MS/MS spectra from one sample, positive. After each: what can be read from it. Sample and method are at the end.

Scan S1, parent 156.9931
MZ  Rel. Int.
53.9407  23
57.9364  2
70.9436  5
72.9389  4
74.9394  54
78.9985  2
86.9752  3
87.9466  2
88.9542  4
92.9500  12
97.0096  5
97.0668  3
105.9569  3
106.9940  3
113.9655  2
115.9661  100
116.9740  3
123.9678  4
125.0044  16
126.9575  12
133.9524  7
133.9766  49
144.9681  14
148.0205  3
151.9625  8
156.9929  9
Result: Reads as inorganic or metal-containing ion. RT 948 s.

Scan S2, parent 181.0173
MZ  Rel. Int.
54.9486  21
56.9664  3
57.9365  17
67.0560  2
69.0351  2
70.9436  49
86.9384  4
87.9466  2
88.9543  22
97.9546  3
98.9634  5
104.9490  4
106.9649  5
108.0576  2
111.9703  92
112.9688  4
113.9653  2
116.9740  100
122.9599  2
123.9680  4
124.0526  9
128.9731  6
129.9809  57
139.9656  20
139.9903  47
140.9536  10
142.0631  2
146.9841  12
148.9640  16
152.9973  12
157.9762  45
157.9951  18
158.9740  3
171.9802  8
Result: Reads as inorganic or metal-containing ion. RT 948 s.

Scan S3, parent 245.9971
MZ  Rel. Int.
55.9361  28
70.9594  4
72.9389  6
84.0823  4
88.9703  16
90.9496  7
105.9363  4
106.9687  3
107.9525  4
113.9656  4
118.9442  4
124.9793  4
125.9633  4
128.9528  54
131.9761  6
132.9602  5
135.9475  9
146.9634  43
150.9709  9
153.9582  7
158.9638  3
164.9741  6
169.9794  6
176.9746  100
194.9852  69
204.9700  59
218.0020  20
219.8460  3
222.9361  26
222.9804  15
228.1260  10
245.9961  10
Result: Reads as inorganic or metal-containing ion. RT 949 s.

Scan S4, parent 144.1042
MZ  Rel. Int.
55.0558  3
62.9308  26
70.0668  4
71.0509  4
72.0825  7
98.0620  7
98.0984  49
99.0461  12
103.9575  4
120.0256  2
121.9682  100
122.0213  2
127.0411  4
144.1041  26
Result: Precursor loses C2H7N to 99.0461, CH2O2 to 98.0984. RT 949 s.

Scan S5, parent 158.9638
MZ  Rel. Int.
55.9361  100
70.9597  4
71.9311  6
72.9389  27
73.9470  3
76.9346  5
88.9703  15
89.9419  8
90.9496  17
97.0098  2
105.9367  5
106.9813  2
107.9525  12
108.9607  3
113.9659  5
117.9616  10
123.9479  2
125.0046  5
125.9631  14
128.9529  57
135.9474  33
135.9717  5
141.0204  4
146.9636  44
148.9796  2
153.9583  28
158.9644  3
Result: Reads as inorganic or metal-containing ion. RT 951 s.

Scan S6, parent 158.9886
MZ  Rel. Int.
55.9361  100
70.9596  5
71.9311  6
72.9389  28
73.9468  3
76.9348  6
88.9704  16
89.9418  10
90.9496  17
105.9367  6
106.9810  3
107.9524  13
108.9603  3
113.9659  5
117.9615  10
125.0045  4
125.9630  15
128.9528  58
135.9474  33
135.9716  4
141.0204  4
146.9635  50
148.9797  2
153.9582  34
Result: Reads as inorganic or metal-containing ion. RT 954 s.

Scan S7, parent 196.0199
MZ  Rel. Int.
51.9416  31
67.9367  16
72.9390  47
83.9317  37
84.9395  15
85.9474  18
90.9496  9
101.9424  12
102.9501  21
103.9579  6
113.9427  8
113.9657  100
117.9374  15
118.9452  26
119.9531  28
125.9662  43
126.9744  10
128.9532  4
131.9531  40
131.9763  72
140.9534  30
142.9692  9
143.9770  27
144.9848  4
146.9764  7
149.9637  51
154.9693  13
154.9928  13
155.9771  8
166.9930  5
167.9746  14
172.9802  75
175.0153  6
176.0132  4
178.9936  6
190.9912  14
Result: Reads as inorganic or metal-containing ion. RT 954 s.

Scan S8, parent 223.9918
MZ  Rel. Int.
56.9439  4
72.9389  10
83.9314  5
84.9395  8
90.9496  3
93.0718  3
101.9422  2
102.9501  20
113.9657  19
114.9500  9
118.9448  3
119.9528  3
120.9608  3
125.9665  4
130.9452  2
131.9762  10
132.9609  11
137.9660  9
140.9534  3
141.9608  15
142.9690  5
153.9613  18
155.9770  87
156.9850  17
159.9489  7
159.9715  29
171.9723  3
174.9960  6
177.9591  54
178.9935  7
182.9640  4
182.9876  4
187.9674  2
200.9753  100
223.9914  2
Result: Reads as inorganic or metal-containing ion. RT 954 s.

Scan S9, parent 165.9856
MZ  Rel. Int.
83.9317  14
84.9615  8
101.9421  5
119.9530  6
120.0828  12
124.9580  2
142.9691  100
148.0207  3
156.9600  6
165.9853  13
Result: Reads as inorganic or metal-containing ion. RT 955 s.

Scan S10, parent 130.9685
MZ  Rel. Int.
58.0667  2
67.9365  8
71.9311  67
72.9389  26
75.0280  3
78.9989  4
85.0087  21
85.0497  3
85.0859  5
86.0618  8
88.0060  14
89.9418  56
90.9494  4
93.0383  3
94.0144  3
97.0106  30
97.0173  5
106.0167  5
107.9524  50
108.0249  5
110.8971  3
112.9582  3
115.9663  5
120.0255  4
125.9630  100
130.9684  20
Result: Reads as inorganic or metal-containing ion. RT 958 s.

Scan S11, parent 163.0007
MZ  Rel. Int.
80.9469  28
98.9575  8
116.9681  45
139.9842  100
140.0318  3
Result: Reads as inorganic or metal-containing ion. RT 959 s.

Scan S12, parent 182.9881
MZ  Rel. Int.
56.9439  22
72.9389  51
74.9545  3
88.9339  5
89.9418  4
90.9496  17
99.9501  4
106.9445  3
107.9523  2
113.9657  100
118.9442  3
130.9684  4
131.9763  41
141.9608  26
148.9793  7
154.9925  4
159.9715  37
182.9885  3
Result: Reads as inorganic or metal-containing ion. RT 959 s.

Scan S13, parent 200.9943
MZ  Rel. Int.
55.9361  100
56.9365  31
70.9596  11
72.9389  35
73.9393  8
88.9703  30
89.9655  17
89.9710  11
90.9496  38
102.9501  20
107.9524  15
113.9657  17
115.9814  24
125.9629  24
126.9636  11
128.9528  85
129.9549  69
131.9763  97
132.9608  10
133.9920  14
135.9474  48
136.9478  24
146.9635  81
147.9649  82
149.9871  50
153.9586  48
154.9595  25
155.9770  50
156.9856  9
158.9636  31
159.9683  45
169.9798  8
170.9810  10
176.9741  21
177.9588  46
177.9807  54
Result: Reads as inorganic or metal-containing ion. RT 961 s.

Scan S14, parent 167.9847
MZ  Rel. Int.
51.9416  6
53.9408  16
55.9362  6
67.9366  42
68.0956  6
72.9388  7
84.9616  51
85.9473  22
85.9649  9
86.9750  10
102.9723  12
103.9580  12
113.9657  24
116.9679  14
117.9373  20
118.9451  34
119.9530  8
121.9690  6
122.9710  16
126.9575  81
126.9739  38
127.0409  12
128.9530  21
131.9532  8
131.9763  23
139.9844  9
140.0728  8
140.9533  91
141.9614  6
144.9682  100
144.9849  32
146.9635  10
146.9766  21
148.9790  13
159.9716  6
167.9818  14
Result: Reads as inorganic or metal-containing ion. RT 961 s.

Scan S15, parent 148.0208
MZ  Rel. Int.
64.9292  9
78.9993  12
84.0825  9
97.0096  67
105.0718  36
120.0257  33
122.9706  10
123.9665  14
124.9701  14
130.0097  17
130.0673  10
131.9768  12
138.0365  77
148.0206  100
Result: Precursor loses H2O to 130.0097, CO to 120.0257. RT 963 s.

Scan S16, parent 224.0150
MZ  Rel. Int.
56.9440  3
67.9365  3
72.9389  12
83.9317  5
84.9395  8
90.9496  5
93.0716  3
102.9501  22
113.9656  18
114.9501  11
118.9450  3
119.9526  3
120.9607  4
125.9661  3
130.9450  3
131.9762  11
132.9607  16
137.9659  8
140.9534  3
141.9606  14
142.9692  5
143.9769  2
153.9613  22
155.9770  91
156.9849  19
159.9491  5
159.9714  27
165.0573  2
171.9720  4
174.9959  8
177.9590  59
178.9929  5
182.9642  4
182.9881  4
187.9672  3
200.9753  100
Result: Reads as inorganic or metal-containing ion. RT 963 s.

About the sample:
Sample origin: Homo sapiens
Study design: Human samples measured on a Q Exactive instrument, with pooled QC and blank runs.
Method: Q Exactive
Study: data grenoble-08-06-2020-blabla
